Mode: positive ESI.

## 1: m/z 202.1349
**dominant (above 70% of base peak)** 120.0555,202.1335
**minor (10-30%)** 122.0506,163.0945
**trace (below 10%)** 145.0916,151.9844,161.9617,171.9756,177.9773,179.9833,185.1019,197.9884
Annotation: The ion is C11H21ClN+. This scan alone may not settle the call. Some main peaks are unassigned, so the spectrum may be mixed. Observed at 873 s.

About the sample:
Source: Mus musculus
Acquired on: maXis
Title: CalTech murine model autism study
